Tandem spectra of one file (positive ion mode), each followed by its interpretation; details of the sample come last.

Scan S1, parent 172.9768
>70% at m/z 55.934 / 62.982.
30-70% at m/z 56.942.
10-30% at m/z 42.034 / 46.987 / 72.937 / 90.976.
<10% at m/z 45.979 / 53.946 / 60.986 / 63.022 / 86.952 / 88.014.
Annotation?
Likely inorganic or metal-containing ion. Estimated probability 0.80. Eluted at 1.4 min.

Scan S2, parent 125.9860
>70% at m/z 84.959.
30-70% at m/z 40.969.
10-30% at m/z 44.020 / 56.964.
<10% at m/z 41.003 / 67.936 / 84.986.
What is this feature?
Likely inorganic or metal-containing ion. Estimated probability 0.80. Eluted at 1.4 min.

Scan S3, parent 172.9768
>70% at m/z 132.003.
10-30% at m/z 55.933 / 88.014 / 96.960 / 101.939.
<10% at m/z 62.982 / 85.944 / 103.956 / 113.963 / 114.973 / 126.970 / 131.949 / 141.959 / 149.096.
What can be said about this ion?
Likely inorganic or metal-containing ion. Estimated probability 0.80. Eluted at 1.4 min.

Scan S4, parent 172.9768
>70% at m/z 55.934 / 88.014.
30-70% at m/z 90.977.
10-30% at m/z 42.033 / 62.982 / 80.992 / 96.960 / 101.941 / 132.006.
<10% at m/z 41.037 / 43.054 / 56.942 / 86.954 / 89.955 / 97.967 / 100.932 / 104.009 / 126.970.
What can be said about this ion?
Likely inorganic or metal-containing ion. Estimated probability 0.80. Eluted at 1.4 min.

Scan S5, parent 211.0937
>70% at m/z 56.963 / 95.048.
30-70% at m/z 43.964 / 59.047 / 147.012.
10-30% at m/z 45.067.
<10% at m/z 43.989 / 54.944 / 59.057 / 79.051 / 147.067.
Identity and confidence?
Ion formula probably C9H16NaO4+. A better scan would help confirm this. Much of the strong signal is not assigned to this ion. Eluted at 1.5 min.

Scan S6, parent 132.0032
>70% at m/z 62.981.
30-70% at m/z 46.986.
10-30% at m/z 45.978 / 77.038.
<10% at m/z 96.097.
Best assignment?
Likely inorganic or metal-containing ion. Estimated probability 0.80. Eluted at 1.5 min.

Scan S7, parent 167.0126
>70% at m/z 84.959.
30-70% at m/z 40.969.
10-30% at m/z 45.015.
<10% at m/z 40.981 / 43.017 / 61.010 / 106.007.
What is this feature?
Likely inorganic or metal-containing ion. Estimated probability 0.80. Eluted at 1.5 min.

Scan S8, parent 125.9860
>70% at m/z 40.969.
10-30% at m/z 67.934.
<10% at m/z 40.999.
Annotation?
Likely inorganic or metal-containing ion. Estimated probability 0.80. Eluted at 1.6 min.

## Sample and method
Run type: blank
Dataset: Thapsia Chemical Defense
Tags: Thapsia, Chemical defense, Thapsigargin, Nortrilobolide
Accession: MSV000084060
